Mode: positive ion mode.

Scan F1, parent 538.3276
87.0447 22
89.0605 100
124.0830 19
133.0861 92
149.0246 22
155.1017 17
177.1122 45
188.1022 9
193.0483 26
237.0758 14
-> Small ions: 133.0861 C6H13O3+, 87.0447 C4H7O2+. Commonly read as 133.0861 (polyethylene glycol unit), though other structures fit. No confident formula. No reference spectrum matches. Retention 168 s.

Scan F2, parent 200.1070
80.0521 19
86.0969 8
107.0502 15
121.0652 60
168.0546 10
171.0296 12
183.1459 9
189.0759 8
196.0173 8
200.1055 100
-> Small ions: 121.0652 C8H9O+, 86.0969 C5H12N+. No confident formula. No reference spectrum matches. Retention 169 s.

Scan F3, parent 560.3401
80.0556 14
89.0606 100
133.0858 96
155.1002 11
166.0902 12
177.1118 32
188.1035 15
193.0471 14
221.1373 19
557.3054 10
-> Small ions: 133.0858 C6H13O3+. Commonly read as 133.0858 (polyethylene glycol unit), though other structures fit. No confident formula. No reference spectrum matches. Retention 169 s.

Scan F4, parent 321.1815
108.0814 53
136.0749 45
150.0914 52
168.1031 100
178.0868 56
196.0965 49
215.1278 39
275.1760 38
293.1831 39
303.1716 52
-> Tentative composition C17H25N2O4+. Retention 170 s.
Peaks:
108.0814: C7H10N+
150.0914: C9H12NO+
168.1031: C9H14NO2+
178.0868: C10H12NO2+
196.0965: C10H14NO3+
215.1278: C11H19O4+
275.1760: C16H23N2O2+ loss of CH2O2
303.1716: C17H23N2O3+ loss of H2O

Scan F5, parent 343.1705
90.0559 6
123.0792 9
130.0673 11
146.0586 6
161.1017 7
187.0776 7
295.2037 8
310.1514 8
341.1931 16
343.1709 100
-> No confident formula. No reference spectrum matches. Retention 170 s.

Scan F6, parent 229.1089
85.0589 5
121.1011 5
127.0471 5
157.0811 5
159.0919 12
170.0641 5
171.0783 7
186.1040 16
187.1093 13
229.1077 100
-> Composition C12H13N4O+; not identified further. A better scan would help confirm this. Retention 171 s.

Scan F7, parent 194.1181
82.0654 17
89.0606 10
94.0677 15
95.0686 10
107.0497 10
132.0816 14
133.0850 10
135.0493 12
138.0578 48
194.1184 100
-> Ion C11H16NO2+, likely [M+H]+ of C11H15NO2; structure open. Retention 172 s.

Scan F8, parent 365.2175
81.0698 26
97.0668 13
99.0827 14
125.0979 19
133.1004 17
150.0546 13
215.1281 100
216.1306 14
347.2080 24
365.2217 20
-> Composition C17H33O8+; not identified further. A better scan would help confirm this. Retention 172 s.

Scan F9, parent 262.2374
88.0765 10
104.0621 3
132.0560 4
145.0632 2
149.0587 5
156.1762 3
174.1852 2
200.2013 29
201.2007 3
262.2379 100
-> Ion C14H32NO3+, likely [M+H]+ of C14H31NO3; structure open. A better scan would help confirm this. Retention 173 s.
Peaks:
88.0765: C4H10NO+
174.1852: C10H24NO+ loss of C4H8O2
200.2013: C12H26NO+ loss of C2H6O2
262.2379: C14H32NO3+ precursor

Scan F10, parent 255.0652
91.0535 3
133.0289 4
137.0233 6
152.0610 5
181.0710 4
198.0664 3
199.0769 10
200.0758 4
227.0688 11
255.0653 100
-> No confident formula. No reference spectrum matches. Retention 175 s.

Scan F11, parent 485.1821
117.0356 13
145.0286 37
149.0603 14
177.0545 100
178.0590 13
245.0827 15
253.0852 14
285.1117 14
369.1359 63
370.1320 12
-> Formula candidates: C27H25N4O5+ (76% of fragment height). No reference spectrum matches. Retention 176 s.

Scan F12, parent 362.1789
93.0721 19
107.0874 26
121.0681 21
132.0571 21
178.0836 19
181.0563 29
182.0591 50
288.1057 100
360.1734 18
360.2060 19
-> No confident formula. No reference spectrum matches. Retention 176 s.

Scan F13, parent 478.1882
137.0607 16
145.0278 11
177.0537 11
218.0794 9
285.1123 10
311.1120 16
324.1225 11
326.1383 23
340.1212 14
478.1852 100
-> No confident formula. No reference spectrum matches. Retention 177 s.

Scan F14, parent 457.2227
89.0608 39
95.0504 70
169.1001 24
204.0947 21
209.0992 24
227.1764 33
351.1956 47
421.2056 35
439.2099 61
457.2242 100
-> Tentative composition C26H33O7+. Retention 178 s.

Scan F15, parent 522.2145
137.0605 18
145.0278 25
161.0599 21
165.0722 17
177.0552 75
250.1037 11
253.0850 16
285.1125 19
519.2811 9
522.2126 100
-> No confident formula. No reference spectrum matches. Retention 178 s.

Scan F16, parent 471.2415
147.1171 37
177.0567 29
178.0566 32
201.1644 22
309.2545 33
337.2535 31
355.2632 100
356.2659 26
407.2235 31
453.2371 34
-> Tentative composition C27H36ClN2O3+. Retention 180 s.
Peaks:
147.1171: C11H15+
177.0567: C13H7N+•
201.1644: C15H21+
337.2535: C24H33O+
355.2632: C24H35O2+
407.2235: C23H34ClNO3+•

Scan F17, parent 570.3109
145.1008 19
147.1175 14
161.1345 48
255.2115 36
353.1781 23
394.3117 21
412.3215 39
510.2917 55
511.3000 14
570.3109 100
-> Ion C29H48NO8S+, likely [M+H]+ of C29H47NO8S; structure open. Retention 181 s.
Peaks:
145.1008: C11H13+
147.1175: C11H15+
255.2115: C19H27+
353.1781: C19H29O4S+
394.3117: C27H40NO+
412.3215: C27H42NO2+
570.3109: C29H48NO8S+ precursor

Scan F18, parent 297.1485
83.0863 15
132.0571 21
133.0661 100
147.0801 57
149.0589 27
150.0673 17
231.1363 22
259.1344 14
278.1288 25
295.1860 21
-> Tentative composition C19H21O3+. Retention 183 s.

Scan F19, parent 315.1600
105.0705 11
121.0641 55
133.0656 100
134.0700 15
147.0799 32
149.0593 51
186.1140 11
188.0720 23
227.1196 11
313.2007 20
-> Tentative composition C19H23O4+. Retention 183 s.
Peaks:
105.0705: C8H9+
121.0641: C8H9O+
133.0656: C9H9O+
147.0799: C10H11O+
149.0593: C9H9O2+
Chance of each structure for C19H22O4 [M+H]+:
4,5,6-trimethoxy-2-(4-methoxyphenyl)-2,3-dihydro-1H-indene, COc1ccc(C2Cc3cc(OC)c(OC)c(OC)c3C2)cc1 0.15
Platyphyllonol, O=C(CCc1ccc(O)cc1)CC(O)CCc1ccc(O)cc1 0.07
other 0.78

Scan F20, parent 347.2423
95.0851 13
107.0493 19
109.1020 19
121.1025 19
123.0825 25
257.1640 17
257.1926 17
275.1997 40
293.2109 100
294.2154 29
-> Tentative composition C18H35O6+. A better scan would help confirm this. Retention 184 s.

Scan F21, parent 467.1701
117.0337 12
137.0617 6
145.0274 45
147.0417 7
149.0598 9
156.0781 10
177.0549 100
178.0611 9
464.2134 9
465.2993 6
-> Tentative composition C26H27O8+. Retention 184 s.
Peaks:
117.0337: C8H5O+
149.0598: C9H9O2+
177.0549: C10H9O3+
Chance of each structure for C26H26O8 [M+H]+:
CCOC(=O)C=CC(C(=O)C=Cc1ccc(O)c(OC)c1)=C(O)C=Cc1ccc(O)c(OC)c1 0.21
CCOC(=O)CCC(C(=O)C=Cc1ccc(O)c(OC)c1)=C(O)C=Cc1ccc(O)c(C=O)c1 0.04
other 0.75

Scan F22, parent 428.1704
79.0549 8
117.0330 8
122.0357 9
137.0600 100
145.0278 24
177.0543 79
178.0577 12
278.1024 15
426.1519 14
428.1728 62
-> Tentative composition C23H26NO7+. Retention 185 s.
Peaks:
79.0549: C6H7+
117.0330: C8H5O+
137.0600: C8H9O2+
145.0278: C9H5O2+
177.0543: C10H9O3+
278.1024: C14H16NO5+
428.1728: C23H26NO7+ precursor
Chance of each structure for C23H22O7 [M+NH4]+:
COc1cc(C=CC(=O)CC(=O)C=Cc2ccc(OC(C)=O)c(OC)c2)ccc1O 0.22
COc1cc(C=CC(=O)C(C(C)=O)C(=O)C=Cc2ccc(O)c(OC)c2)ccc1O 0.04
COc1cc(C=CC(=O)CC(=O)C=Cc2ccc(O)c(OCC(C)=O)c2)ccc1O 0.04
other 0.70

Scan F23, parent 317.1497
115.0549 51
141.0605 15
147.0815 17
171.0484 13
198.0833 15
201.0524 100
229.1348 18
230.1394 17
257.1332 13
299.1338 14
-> Composition C17H21N2O4+; not identified further. A better scan would help confirm this. Retention 186 s.

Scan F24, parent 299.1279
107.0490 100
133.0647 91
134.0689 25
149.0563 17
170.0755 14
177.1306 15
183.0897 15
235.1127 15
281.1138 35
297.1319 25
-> [M+H]+ of C18H18O4; a weak lead is Enterolactone, O=C1OCC(Cc2cccc(O)c2)C1Cc1cccc(O)c1 or something close to it. Retention 187 s.
Peaks:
107.0490: C7H7O+
133.0647: C9H9O+
235.1127: C17H15O+ loss of CH2O2 + H2O
Chance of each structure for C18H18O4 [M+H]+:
Enterolactone, O=C1OCC(Cc2cccc(O)c2)C1Cc1cccc(O)c1 0.36
3,4-bis[(4-hydroxyphenyl)methyl]oxolan-2-one, O=C1OCC(Cc2ccc(O)cc2)C1Cc1ccc(O)cc1 0.07
other 0.57

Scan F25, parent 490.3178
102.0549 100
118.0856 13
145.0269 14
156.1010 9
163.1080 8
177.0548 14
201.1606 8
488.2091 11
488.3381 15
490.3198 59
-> Small ions: 163.1080 C6H15N2O3+, 102.0549 C4H8NO2+. No confident formula. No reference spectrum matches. Retention 187 s.

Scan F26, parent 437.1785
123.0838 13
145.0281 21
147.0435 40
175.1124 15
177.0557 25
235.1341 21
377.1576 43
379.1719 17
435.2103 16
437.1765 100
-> Tentative composition C20H30NaO9+. Retention 188 s.
Peaks:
145.0281: C9H5O2+
147.0435: C9H7O2+
175.1124: C12H15O+
177.0557: C10H9O3+
235.1341: C14H19O3+
377.1576: C18H26NaO7+ loss of C2H4O2
437.1765: C20H30NaO9+ precursor

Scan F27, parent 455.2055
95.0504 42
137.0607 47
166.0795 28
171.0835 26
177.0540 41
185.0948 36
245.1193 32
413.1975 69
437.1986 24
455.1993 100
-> No confident formula. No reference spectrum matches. Retention 189 s.

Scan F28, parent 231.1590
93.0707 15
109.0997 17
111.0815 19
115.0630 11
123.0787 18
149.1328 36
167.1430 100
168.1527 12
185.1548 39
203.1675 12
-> Ion C12H23O4+, likely [M+H]+ of C12H22O4; structure open. Retention 189 s.
Peaks:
93.0707: C7H9+
111.0815: C7H11O+
149.1328: C11H17+ loss of CH6O4
167.1430: C11H19O+ loss of CH2O2 + H2O
185.1548: C11H21O2+ loss of CH2O2

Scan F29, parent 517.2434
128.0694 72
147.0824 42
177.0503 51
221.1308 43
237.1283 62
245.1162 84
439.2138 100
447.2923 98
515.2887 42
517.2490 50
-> No confident formula. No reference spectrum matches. Retention 192 s.

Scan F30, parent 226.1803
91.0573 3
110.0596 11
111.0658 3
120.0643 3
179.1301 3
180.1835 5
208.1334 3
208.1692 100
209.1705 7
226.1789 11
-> Composition C13H24NO2+; not identified further. A better scan would help confirm this. Retention 195 s.
Peaks:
110.0596: C6H8NO+
208.1692: C13H22NO+ loss of H2O
226.1789: C13H24NO2+ precursor

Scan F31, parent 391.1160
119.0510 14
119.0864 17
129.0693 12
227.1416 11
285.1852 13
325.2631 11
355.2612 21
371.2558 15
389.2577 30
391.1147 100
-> No confident formula. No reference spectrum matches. Retention 195 s.

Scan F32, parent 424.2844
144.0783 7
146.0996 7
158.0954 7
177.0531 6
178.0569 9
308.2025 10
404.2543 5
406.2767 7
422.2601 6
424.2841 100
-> Tentative composition C27H38NO3+. A better scan would help confirm this. Retention 196 s.

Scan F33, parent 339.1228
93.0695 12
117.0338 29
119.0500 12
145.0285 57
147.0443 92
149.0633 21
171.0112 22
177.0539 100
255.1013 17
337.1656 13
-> Composition C20H19O5+; not identified further. Retention 197 s.
Peaks:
93.0695: C7H9+
117.0338: C8H5O+
119.0500: C8H7O+
145.0285: C9H5O2+
147.0443: C9H7O2+
255.1013: C16H15O3+ loss of C4H4O2

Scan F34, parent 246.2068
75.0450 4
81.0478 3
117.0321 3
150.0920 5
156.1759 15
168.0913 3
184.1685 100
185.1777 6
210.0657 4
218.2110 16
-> Tentative composition C13H28NO3+. Another ion of the same compound would help confirm this. Retention 199 s.

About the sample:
Source: Homo sapiens
MS platform: maXis
Run details: method: RP C18 LC-MS/MS positive, maXis qTOF; extract: 90% ethanol; material: feces (swab extract)
Data set: AMG 500 antibiotics 09222016
Repository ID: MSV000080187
